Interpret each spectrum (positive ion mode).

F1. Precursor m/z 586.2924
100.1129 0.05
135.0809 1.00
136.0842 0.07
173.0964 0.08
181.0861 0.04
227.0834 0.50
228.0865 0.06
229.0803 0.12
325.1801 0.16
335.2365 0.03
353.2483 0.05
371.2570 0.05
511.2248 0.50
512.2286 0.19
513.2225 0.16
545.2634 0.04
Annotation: C33H45ClNO6+; most likely C33H41ClO6 as [M+NH4]+. No structure assigned. Likely class: Benzene and substituted derivatives. Estimated probability 0.79. Elutes at 13.8 min.
Fragment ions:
511.2248 C30H36ClO5+ (C3H9NO lost)
227.0834 C12H16ClO2+
173.0964 C12H13O+
135.0809 C9H11O+

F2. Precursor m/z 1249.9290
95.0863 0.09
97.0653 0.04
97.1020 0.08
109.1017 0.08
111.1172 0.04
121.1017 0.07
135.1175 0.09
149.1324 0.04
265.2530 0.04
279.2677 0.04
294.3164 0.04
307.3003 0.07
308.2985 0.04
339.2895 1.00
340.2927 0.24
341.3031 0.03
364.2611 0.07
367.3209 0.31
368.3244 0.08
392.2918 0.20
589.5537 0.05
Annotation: Fragments with one fitting formula: 135.1175 C10H15+, 121.1017 C9H13+, 109.1017 C8H13+, 97.1020 C7H13+, 95.0863 C7H11+. Formula: undetermined. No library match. Elutes at 13.8 min.

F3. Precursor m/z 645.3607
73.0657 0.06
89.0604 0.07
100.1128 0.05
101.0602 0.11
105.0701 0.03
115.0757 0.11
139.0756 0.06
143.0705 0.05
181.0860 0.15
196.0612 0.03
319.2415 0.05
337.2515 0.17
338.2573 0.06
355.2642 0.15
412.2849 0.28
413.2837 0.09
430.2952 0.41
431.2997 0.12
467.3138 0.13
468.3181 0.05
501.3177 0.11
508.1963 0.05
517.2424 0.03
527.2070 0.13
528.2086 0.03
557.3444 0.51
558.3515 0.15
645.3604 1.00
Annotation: Fragments with one fitting formula: 105.0701 C8H9+, 100.1128 C6H14N+, 89.0604 C4H9O2+, 73.0657 C4H9O+. Formula: undetermined. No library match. Elutes at 13.8 min.

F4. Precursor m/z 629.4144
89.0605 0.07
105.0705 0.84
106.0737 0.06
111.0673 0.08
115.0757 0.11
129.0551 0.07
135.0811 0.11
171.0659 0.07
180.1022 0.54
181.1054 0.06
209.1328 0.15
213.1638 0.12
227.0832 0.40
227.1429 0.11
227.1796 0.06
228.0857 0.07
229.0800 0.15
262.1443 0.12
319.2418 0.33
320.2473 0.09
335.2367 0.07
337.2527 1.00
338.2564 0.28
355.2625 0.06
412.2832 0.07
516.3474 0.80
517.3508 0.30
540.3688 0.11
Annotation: C36H57N2O7+; most likely C36H53NO7 as [M+NH4]+. No structure assigned. Estimated probability 0.81. Elutes at 13.9 min.
Fragment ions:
540.3688 C33H50NO5+ (C3H7NO2 lost)
516.3474 C34H46NO3+
337.2527 C24H33O+
335.2367 C24H31O+
319.2418 C24H31+
262.1443 C15H20NO3+
227.1796 C17H23+
227.1429 C16H19O+
227.0832 C13H11N2O2+
213.1638 C16H21+
209.1328 C16H17+
180.1022 C10H14NO2+
171.0659 C8H11O4+
135.0811 C9H11O+
129.0551 C6H9O3+
115.0757 C6H11O2+
105.0705 C8H9+

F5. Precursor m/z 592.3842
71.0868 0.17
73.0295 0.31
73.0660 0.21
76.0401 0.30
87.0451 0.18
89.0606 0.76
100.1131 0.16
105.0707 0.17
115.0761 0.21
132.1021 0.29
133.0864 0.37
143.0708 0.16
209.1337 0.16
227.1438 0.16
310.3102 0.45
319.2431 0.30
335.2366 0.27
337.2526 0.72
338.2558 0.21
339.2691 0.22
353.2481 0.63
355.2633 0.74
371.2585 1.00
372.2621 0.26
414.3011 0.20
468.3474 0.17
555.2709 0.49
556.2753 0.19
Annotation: C33H54NO8+; most likely C33H53NO8 as [M+H]+. No structure assigned. Likely class: Steroids and steroid derivatives. A better scan would help confirm this. Estimated probability 0.87. Elutes at 13.8 min.
Fragment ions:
468.3474 C30H46NO3+
414.3011 C26H40NO3+
371.2585 C24H35O3+
355.2633 C24H35O2+
353.2481 C24H33O2+
339.2691 C24H35O+
337.2526 C24H33O+
319.2431 C24H31+
310.3102 C20H40NO+
227.1438 C16H19O+
209.1337 C16H17+
132.1021 C6H14NO2+
115.0761 C6H11O2+
105.0707 C8H9+
100.1131 C6H14N+
87.0451 C4H7O2+
76.0401 C2H6NO2+
73.0660 C4H9O+
73.0295 C3H5O2+
71.0868 C5H11+

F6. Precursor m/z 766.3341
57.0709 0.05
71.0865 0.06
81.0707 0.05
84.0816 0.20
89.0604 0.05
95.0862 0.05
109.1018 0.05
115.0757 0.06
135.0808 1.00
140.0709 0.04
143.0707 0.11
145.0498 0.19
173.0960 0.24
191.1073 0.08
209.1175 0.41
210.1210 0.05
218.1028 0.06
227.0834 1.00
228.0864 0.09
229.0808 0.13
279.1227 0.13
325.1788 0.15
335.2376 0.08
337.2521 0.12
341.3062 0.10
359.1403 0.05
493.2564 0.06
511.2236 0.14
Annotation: Fragments with one fitting formula: 89.0604 C4H9O2+, 84.0816 C5H10N+, 81.0707 C6H9+, 71.0865 C5H11+, 57.0709 C4H9+. Possible markers: 84.0816 (lysine or pipecolate immonium). Formula: undetermined. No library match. Elutes at 13.9 min.

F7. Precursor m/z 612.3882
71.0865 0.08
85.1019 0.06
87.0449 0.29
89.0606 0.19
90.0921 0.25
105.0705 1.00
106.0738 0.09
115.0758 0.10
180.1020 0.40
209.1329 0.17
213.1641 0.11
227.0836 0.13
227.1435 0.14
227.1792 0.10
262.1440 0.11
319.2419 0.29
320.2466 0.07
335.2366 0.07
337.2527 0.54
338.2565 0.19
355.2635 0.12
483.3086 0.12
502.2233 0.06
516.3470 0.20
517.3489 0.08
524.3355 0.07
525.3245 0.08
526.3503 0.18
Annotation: C36H54NO7+; most likely C36H53NO7 as [M+H]+. No structure assigned. Estimated probability 0.81. Elutes at 13.9 min.
Fragment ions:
525.3245 C32H45O6+ (C4H9NO lost)
355.2635 C24H35O2+
337.2527 C24H33O+
335.2366 C24H31O+
319.2419 C24H31+
262.1440 C15H20NO3+
227.1792 C17H23+
227.1435 C16H19O+
213.1641 C16H21+
209.1329 C16H17+
180.1020 C10H14NO2+
115.0758 C6H11O2+
105.0705 C8H9+
90.0921 C4H12NO+
87.0449 C4H7O2+
85.1019 C6H13+
71.0865 C5H11+

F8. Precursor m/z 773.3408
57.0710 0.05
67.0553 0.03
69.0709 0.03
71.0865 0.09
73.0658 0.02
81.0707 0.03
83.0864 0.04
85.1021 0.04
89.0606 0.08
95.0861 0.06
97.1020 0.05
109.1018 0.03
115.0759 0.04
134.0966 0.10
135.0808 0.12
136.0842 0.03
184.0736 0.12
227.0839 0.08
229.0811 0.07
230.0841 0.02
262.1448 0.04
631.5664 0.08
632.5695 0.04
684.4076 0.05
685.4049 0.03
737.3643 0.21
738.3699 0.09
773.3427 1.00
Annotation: Precursor loses HCl to 737.3643. Fragments with one fitting formula: 134.0966 C9H12N+, 109.1018 C8H13+, 97.1020 C7H13+, 95.0861 C7H11+, 89.0606 C4H9O2+, 85.1021 C6H13+, 83.0864 C6H11+, 81.0707 C6H9+, 73.0658 C4H9O+, 71.0865 C5H11+, 69.0709 C5H9+, 67.0553 C5H7+, 57.0710 C4H9+. Possible markers: 89.0606 (polyethylene glycol unit). Formula: undetermined. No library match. Elutes at 13.9 min.

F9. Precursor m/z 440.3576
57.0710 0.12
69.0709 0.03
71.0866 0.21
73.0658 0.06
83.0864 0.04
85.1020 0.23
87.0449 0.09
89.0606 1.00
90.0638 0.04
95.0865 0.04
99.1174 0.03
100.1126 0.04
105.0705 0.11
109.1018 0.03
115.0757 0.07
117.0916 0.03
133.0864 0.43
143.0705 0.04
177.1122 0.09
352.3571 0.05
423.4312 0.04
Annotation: Tentatively CCCCCCCCCCOCCOCCOCCOCCOCCOCCO or a related isomer (C22H46O7, [M+NH4]+). Likely class: Organooxygen compounds. Estimated probability 0.61. Elutes at 13.8 min.
Fragment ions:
177.1122 C8H17O4+
133.0864 C6H13O3+
115.0757 C6H11O2+
105.0705 C8H9+
95.0865 C7H11+
89.0606 C4H9O2+
87.0449 C4H7O2+
85.1020 C6H13+
73.0658 C4H9O+
71.0866 C5H11+
57.0710 C4H9+
Ranked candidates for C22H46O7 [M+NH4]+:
CCCCCCCCCCOCCOCCOCCOCCOCCOCCO (0.61)
CC(C)CCCCCCCOCCOCCOCCOCCOCCOCCO (0.06)
none of these (0.33)

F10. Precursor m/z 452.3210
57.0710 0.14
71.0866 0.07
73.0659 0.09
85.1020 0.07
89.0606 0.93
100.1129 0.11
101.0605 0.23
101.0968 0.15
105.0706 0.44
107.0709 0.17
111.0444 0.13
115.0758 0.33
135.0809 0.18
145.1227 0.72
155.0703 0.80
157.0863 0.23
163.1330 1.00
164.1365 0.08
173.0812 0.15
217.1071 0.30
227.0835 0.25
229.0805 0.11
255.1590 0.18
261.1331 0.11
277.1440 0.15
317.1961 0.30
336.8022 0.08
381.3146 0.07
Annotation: Tentatively Bis[2-(2-butoxyethoxy)ethyl] hexandioate, CCCCOCCOCCOC(=O)CCCCC(=O)OCCOCCOCCCC (C22H42O8, [M+NH4]+). Estimated probability 0.67. Elutes at 13.8 min.
Fragment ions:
217.1071 C10H17O5+
173.0812 C8H13O4+
163.1330 C8H19O3+
157.0863 C8H13O3+
155.0703 C8H11O3+
145.1227 C8H17O2+
135.0809 C9H11O+
115.0758 C6H11O2+
111.0444 C6H7O2+
107.0709 C4H11O3+
105.0706 C8H9+
101.0968 C6H13O+
101.0605 C5H9O2+
89.0606 C4H9O2+
85.1020 C6H13+
73.0659 C4H9O+
71.0866 C5H11+
57.0710 C4H9+
Ranked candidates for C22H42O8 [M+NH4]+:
Bis[2-(2-butoxyethoxy)ethyl] hexandioate, CCCCOCCOCCOC(=O)CCCCC(=O)OCCOCCOCCCC (0.67)
bis[2-(2-butoxyethoxy)ethyl] 2-propylpropanedioate, CCCCOCCOCCOC(=O)C(CCC)C(=O)OCCOCCOCCCC (0.03)
none of these (0.30)

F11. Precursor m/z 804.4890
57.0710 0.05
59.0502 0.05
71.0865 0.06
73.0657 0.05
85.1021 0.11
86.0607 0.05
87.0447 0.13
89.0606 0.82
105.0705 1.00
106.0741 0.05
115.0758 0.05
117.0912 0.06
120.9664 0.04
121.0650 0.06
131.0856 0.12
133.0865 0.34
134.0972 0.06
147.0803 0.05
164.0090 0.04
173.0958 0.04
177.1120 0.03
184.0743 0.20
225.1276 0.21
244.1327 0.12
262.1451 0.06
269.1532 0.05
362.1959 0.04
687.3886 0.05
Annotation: Best ion formula, uncertain: C44H70NO12+. Estimated probability 0.76. Elutes at 13.8 min.
Fragment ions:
687.3886 C42H55O8+
362.1959 C20H28NO5+
269.1532 C18H21O2+
262.1451 C15H20NO3+
244.1327 C15H18NO2+
225.1276 C16H17O+
184.0743 C9H12O4+•
147.0803 C10H11O+
131.0856 C10H11+
121.0650 C8H9O+
117.0912 C6H13O2+
115.0758 C6H11O2+
105.0705 C8H9+
87.0447 C4H7O2+
85.1021 C6H13+
73.0657 C4H9O+
71.0865 C5H11+
59.0502 C3H7O+
57.0710 C4H9+

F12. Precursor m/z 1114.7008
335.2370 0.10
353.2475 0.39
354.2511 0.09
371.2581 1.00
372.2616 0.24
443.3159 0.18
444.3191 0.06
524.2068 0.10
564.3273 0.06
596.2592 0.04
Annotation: C62H100NO16+; most likely C31H48O8 as [2M+NH4]+. No structure assigned. Another ion of the same compound would help confirm this. Estimated probability 0.73. Elutes at 13.8 min.
Fragment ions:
443.3159 C28H43O4+
371.2581 C24H35O3+
353.2475 C24H33O2+
335.2370 C24H31O+

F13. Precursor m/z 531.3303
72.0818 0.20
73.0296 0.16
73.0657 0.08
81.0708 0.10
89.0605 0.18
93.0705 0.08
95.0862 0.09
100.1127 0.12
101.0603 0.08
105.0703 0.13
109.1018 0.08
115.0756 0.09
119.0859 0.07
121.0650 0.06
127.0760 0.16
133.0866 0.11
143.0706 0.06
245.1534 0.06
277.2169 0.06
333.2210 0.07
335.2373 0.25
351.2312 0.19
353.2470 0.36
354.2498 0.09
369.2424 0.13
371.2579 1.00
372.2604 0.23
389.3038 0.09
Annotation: Best ion formula, uncertain: C31H47O7+. Estimated probability 0.60. Elutes at 13.9 min.
Fragment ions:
371.2579 C24H35O3+
369.2424 C24H33O3+
353.2470 C24H33O2+
351.2312 C24H31O2+
335.2373 C24H31O+
277.2169 C18H29O2+
245.1534 C16H21O2+
127.0760 C7H11O2+
121.0650 C8H9O+
119.0859 C9H11+
115.0756 C6H11O2+
109.1018 C8H13+
105.0703 C8H9+
101.0603 C5H9O2+
95.0862 C7H11+
93.0705 C7H9+
81.0708 C6H9+
73.0657 C4H9O+
73.0296 C3H5O2+

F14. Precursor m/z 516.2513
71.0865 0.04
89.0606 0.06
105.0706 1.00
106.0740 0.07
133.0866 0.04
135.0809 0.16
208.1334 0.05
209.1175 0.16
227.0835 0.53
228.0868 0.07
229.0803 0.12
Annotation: Best ion formula, uncertain: C29H39ClNO5+. Estimated probability 0.65. Elutes at 13.8 min.
Fragment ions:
227.0835 C12H16ClO2+
209.1175 C12H17O3+
208.1334 C12H18NO2+
135.0809 C9H11O+
105.0706 C8H9+
71.0865 C5H11+

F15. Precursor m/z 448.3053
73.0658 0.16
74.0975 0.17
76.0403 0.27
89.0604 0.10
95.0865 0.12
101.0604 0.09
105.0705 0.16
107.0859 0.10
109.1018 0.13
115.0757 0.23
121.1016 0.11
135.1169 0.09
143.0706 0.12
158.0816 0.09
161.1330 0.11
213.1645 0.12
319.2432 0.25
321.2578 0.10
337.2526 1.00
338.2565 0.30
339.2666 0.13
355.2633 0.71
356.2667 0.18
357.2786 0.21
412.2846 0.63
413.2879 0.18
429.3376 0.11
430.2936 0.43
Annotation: C26H42NO5+; most likely C26H41NO5 as [M+H]+. No structure assigned. Likely class: Steroids and steroid derivatives. Estimated probability 0.78. Elutes at 13.8 min.
Fragment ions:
412.2846 C26H38NO3+ (2 H2O lost)
357.2786 C24H37O2+ (C2H5NO3 lost)
355.2633 C24H35O2+ (C2H7NO3 lost)
337.2526 C24H33O+
321.2578 C24H33+
319.2432 C24H31+
213.1645 C16H21+
161.1330 C12H17+
158.0816 C7H12NO3+
135.1169 C10H15+
121.1016 C9H13+
115.0757 C6H11O2+
109.1018 C8H13+
107.0859 C8H11+
105.0705 C8H9+
101.0604 C5H9O2+
95.0865 C7H11+
76.0403 C2H6NO2+
74.0975 C4H12N+
73.0658 C4H9O+
Ranked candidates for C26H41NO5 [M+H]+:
CC(CCC(=O)NCC(=O)O)C1CCC2C3CCC4CC(=O)CCC4(C)C3CC(O)C12C (in silico) (0.10)
none of these (0.90)

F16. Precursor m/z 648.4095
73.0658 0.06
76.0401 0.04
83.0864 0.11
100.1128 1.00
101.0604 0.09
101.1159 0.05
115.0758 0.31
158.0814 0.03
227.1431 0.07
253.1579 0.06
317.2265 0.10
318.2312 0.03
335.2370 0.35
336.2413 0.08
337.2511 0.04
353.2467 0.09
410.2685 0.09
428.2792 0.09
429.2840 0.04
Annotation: Fragments with one fitting formula: 101.0604 C5H9O2+, 100.1128 C6H14N+, 83.0864 C6H11+, 73.0658 C4H9O+. Formula: undetermined. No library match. Elutes at 13.9 min.

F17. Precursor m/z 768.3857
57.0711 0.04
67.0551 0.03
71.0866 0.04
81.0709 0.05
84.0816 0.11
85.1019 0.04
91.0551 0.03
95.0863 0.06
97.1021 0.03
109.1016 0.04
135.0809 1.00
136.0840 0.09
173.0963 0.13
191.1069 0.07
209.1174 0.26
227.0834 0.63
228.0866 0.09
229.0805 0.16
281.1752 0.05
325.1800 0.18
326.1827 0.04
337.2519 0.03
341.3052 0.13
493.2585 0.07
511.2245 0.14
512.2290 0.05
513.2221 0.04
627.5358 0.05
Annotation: Fragments with one fitting formula: 95.0863 C7H11+, 84.0816 C5H10N+. Formula: undetermined. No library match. Elutes at 13.9 min.

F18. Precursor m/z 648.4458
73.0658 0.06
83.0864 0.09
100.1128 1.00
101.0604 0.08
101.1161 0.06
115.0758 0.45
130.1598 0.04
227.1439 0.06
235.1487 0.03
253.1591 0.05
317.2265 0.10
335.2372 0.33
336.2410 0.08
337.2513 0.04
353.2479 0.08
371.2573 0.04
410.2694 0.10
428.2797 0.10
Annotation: Fragments with one fitting formula: 101.0604 C5H9O2+, 100.1128 C6H14N+, 83.0864 C6H11+, 73.0658 C4H9O+. Tentative formulas, best first: C37H62NO8+, score 0.41. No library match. Elutes at 13.9 min.

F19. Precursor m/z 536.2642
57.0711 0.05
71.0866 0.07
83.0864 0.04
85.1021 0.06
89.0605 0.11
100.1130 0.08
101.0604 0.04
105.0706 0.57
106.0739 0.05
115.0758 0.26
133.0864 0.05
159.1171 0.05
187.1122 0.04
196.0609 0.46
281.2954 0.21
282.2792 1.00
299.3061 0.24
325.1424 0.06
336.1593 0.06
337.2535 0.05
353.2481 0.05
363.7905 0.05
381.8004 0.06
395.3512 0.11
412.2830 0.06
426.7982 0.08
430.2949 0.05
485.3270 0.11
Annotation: Best ion formula, uncertain: C26H43NNaO7S+. This spectrum alone may not be enough to confirm it. Estimated probability 0.61. Elutes at 13.8 min.
Fragment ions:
412.2830 C24H39NNaO3+
282.2792 C18H36NO+
196.0609 C9H10NO4+
187.1122 C13H15O+
159.1171 C12H15+
115.0758 C6H11O2+
105.0706 C8H9+
100.1130 C6H14N+
85.1021 C6H13+
83.0864 C6H11+
71.0866 C5H11+
57.0711 C4H9+

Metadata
Species: Fusarium fujikuroi
Mass spectrometer: Q Exactive
This injection: treatment: conditioned medium of R. solanacearum ΔrmyA mutant (no ralsolamycin); medium: high-nitrogen ICI medium (60 mM NH4NO3); material: culture extract
Study: Fusarium
